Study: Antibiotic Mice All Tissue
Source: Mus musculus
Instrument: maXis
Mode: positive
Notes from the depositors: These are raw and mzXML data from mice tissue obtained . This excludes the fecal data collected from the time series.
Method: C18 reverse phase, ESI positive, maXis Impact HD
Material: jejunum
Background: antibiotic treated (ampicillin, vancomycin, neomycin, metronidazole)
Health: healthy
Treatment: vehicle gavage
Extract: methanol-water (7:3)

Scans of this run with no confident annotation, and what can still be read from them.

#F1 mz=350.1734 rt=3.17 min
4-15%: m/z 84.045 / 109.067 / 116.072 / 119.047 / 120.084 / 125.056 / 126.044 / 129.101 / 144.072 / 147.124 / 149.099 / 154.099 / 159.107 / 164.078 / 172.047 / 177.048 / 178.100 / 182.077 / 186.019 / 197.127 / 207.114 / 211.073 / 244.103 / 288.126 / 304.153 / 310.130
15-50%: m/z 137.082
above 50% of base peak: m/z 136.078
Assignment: Low-mass fragments fit 147.124 C5H15N4O+, 116.072 C5H10NO2+. No formula scored well. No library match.

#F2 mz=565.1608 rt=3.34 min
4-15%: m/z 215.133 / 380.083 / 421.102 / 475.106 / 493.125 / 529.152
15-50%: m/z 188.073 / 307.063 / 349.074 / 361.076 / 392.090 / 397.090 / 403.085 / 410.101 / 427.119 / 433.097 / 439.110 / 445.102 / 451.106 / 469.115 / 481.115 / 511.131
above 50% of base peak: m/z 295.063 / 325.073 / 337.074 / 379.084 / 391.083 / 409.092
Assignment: Ion formula C26H29O14+; adduct and structure open. Likely class: Flavonoids.
Annotated peaks: m/z 295.063 C17H11O5+ | m/z 307.063 C18H11O5+ | m/z 325.073 C18H13O6+ | m/z 361.076 C14H17O11+ | m/z 397.090 C21H17O8+ | m/z 421.102 C16H21O13+ | m/z 439.110 C16H23O14+ | m/z 445.102 C18H21O13+ | m/z 469.115 C24H21O10+ | m/z 481.115 C25H21O10+ | m/z 511.131 C26H23O11+

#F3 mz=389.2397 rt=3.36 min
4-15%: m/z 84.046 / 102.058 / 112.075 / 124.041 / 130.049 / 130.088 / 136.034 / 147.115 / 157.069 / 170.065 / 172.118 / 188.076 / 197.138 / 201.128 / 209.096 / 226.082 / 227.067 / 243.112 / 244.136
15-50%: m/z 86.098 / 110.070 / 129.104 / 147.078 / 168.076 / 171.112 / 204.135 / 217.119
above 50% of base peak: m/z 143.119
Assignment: Best ion formula, uncertain: C17H33N4O6+. This spectrum alone may not be enough to confirm it.
Annotated peaks: m/z 84.046 C4H6NO+ | m/z 86.098 C5H12N+ | m/z 110.070 C5H8N3+ | m/z 124.041 C6H6NO2+ | m/z 129.104 C6H13N2O+ | m/z 130.049 C5H8NO3+ | m/z 130.088 C6H12NO2+ | m/z 143.119 C7H15N2O+ | m/z 147.078 C5H11N2O3+ | m/z 147.115 C6H15N2O2+ | m/z 168.076 C7H10N3O2+ | m/z 171.112 C8H15N2O2+ | m/z 201.128 C14H17O+ | m/z 204.135 C8H18N3O3+ | m/z 209.096 C15H13O+ | m/z 217.119 C9H17N2O4+ | m/z 244.136 C15H18NO2+

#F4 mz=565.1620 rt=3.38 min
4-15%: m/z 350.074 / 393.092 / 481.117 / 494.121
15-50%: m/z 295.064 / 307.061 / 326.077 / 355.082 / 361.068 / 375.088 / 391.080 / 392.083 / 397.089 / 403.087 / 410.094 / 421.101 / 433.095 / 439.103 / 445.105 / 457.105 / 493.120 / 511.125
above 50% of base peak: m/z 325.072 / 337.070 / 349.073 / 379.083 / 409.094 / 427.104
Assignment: Ion formula C26H29O14+; adduct and structure open. Likely class: Flavonoids.
Annotated peaks: m/z 307.061 C18H11O5+ | m/z 325.072 C18H13O6+ | m/z 337.070 C19H13O6+ | m/z 355.082 C19H15O7+ | m/z 397.089 C21H17O8+ | m/z 421.101 C16H21O13+ | m/z 427.104 C22H19O9+ | m/z 439.103 C23H19O9+ | m/z 481.117 C25H21O10+ | m/z 493.120 C26H21O10+ | m/z 511.125 C26H23O11+

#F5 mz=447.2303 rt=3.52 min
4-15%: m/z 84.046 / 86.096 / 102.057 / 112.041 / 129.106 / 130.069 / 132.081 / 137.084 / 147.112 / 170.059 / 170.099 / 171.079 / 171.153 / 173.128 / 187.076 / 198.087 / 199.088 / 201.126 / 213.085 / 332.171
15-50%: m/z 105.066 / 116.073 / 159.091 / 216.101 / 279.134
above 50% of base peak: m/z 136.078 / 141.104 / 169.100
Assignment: Low-mass fragments fit 147.112 C6H15N2O2+, 116.073 C5H10NO2+, 112.041 C5H6NO2+, 102.057 C4H8NO2+, 86.096 C5H12N+, 84.046 C4H6NO+. No formula scored well. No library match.

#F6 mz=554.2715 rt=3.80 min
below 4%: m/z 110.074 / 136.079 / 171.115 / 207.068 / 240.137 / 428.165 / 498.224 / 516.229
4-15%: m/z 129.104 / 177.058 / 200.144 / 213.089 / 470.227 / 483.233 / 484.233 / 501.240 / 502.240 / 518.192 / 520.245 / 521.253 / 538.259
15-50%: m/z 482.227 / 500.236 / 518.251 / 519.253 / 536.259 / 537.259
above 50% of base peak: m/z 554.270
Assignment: Losses from the precursor: H2O to 536.259, 2 H2O to 518.251, 3 H2O to 500.236. Candidate ion formulas, none certain: C30H40N3O5S+ (score 0.19, explains 85%); C26H40N3O10+ (score 0.17, explains 86%). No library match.

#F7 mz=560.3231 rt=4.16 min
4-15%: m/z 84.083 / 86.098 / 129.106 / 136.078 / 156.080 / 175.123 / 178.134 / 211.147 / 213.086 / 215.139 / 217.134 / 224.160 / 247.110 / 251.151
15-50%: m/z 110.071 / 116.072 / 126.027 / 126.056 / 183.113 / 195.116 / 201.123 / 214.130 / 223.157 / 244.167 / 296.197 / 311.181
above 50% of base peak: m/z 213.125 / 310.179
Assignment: Low-mass fragments fit 116.072 C5H10NO2+, 86.098 C5H12N+, 84.083 C5H10N+. No formula scored well. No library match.

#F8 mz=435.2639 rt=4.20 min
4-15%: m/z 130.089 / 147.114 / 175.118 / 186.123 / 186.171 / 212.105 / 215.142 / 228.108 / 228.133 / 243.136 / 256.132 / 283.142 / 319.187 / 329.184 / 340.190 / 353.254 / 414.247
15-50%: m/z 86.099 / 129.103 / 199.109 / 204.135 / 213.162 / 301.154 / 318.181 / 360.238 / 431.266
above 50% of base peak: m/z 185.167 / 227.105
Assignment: Best ion formula, uncertain: C22H35N4O5+. This ion alone may not settle the call.
Annotated peaks: m/z 129.103 C6H13N2O+ | m/z 130.089 C6H12NO2+ | m/z 147.114 C6H15N2O2+ | m/z 175.118 C6H15N4O2+ | m/z 185.167 C10H21N2O+ | m/z 186.123 C8H16N3O2+ | m/z 199.109 C9H15N2O3+ | m/z 204.135 C8H18N3O3+ | m/z 212.105 C9H14N3O3+ | m/z 213.162 C11H21N2O2+ | m/z 227.105 C10H15N2O4+ | m/z 228.133 C10H18N3O3+ | m/z 243.136 C11H19N2O4+ | m/z 283.142 C12H19N4O4+ | m/z 318.181 C17H24N3O3+ | m/z 353.254 C18H33N4O3+

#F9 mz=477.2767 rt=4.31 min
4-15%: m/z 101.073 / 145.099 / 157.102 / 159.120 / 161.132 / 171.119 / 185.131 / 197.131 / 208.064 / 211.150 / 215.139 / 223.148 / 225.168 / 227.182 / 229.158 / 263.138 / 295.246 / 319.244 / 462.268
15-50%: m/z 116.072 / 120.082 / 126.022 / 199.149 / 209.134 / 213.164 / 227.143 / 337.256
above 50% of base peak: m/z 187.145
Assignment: Best ion formula, uncertain: C24H37N4O6+. This scan alone may not settle the call.
Annotated peaks: m/z 101.073 C4H9N2O+ | m/z 116.072 C5H10NO2+ | m/z 120.082 C8H10N+ | m/z 145.099 C6H13N2O2+ | m/z 157.102 C12H13+ | m/z 161.132 C12H17+ | m/z 171.119 C13H15+ | m/z 185.131 C9H17N2O2+ | m/z 187.145 C9H19N2O2+ | m/z 199.149 C15H19+ | m/z 209.134 C16H17+ | m/z 211.150 C16H19+ | m/z 213.164 C16H21+ | m/z 215.139 C10H19N2O3+ | m/z 223.148 C17H19+ | m/z 227.143 C16H19O+ | m/z 227.182 C17H23+ | m/z 295.246 C22H31+

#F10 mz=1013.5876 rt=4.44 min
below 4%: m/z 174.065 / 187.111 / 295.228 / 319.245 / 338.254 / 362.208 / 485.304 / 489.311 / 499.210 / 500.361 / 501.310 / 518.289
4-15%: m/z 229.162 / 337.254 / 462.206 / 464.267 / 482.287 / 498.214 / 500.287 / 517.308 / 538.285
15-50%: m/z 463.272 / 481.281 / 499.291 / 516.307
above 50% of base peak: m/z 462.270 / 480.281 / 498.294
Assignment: Best ion formula, uncertain: C52H89N2O13S2+. This ion alone may not settle the call.

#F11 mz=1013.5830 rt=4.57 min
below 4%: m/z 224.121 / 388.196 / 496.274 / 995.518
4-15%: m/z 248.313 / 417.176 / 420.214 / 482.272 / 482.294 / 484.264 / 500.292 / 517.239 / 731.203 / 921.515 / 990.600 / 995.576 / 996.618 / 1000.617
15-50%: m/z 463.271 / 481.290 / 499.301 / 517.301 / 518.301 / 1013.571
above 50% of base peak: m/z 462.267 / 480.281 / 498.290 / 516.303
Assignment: Best ion formula, uncertain: C52H89N2O13S2+. This ion alone may not settle the call.
Annotated peaks: m/z 995.576 C52H87N2O12S2+

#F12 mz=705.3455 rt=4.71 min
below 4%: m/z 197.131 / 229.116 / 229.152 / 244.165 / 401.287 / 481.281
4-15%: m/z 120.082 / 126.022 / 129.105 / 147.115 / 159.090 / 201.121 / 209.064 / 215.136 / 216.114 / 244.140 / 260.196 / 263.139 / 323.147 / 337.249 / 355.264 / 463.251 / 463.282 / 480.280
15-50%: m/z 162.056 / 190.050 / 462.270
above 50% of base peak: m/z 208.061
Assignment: No formula scored well. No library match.

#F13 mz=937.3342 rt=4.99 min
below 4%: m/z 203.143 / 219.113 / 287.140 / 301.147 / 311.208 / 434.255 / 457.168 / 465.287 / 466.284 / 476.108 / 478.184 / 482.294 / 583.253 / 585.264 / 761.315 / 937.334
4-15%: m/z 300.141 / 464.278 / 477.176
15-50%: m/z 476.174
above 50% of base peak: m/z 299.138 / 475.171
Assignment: [M+H]+ of C45H52N4O18; a weak lead is Bilirubin diglucuronide, C=CC1=C(C)C(=Cc2[nH]c(Cc3[nH]c(C=C4NC(=O)C(C)=C4C=C)c(C)c3CCC(=O)OC3OC(C(=O)O)C(O)C(O)C3O)c(CCC(=O)OC3OC(C(=O)O)C(O)C(O)C3O)c2C)NC1=O or something close to it. Likely class: Tetrapyrroles and derivatives.
Chance of each structure for C45H52N4O18 [M+H]+: Bilirubin diglucuronide, C=CC1=C(C)C(=Cc2[nH]c(Cc3[nH]c(C=C4NC(=O)C(C)=C4C=C)c(C)c3CCC(=O)OC3OC(C(=O)O)C(O)C(O)C3O)c(CCC(=O)OC3OC(C(=O)O)C(O)C(O)C3O)c2C)NC1=O 0.30 | C=CC1=C(C)C(OC(=O)C2OC(O)C(O)C(O)C2O)=NC1=Cc1[nH]c(Cc2[nH]c(C=C3N=C(OC(=O)C4OC(O)C(O)C(O)C4O)C(C=C)=C3C)c(C)c2CCC(=O)O)c(CCC(=O)O)c1C 0.04 | something else 0.66

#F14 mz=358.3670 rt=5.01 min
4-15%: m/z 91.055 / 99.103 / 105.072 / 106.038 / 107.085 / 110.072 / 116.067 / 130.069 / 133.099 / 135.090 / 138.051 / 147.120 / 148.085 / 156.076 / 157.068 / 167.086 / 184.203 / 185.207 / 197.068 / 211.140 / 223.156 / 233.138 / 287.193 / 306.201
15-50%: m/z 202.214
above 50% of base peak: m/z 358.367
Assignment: Best ion formula, uncertain: C22H48NO2+. This scan alone may not settle the call.

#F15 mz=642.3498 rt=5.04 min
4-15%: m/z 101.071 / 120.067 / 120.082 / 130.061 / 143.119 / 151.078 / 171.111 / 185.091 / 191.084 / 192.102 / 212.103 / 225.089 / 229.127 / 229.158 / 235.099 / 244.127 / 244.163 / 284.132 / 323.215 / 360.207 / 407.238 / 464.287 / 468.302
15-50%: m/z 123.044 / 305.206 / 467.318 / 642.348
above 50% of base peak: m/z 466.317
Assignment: C32H52NO12+; most likely C32H51NO12 as [M+H]+. No structure assigned. This scan alone may not settle the call.
Annotated peaks: m/z 120.067 C4H10NO3+ | m/z 120.082 C8H10N+ | m/z 123.044 C7H7O2+ | m/z 151.078 C9H11O2+ | m/z 191.084 C15H11+ | m/z 192.102 C11H14NO2+ | m/z 229.158 C16H21O+ | m/z 235.099 C13H15O4+ | m/z 360.207 C17H30NO7+ | m/z 464.287 C22H42NO9+ | m/z 466.317 C26H44NO6+ | m/z 468.302 C25H42NO7+ | m/z 642.348 C32H52NO12+ (precursor)
Chance of each structure for C32H51NO12 [M+H]+: C[N+](C)(C)CC(CC(=O)[O-])OC(=O)CCCCCCCCCCCCc1cc(O)cc(OC2OC(C(=O)O)C(O)C(O)C2O)c1 (in silico) 0.12 | something else 0.88

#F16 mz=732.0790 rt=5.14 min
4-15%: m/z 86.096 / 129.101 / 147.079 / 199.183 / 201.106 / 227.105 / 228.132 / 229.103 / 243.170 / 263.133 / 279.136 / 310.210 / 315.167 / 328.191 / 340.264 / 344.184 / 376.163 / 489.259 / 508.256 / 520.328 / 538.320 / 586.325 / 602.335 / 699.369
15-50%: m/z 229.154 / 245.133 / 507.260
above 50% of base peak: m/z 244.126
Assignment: Low-mass fragments fit 86.096 C5H12N+. No formula scored well. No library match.

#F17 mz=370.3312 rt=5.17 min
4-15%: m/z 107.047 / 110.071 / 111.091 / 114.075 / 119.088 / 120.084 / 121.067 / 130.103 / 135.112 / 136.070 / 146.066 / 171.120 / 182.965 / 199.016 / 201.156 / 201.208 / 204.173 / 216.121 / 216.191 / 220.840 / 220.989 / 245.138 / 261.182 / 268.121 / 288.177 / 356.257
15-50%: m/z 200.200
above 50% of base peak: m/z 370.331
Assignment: Best ion formula, uncertain: C22H44NO3+. This scan alone may not settle the call.

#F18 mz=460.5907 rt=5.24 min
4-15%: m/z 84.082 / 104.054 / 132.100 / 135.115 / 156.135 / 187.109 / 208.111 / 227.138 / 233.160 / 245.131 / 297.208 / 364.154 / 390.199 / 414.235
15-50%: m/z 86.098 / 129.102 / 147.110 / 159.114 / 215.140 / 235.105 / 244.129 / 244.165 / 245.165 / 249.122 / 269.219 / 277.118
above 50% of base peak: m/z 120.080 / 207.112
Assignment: Low-mass fragments fit 86.098 C5H12N+, 84.082 C5H10N+. No formula scored well. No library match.

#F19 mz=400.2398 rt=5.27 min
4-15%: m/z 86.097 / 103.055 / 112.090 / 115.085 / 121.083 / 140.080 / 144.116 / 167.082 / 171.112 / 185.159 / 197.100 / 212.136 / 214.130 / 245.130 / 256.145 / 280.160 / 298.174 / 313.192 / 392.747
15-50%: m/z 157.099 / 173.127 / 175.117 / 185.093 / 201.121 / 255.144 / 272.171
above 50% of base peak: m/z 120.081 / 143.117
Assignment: Low-mass fragments fit 115.085 C5H11N2O+, 86.097 C5H12N+. No formula scored well. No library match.
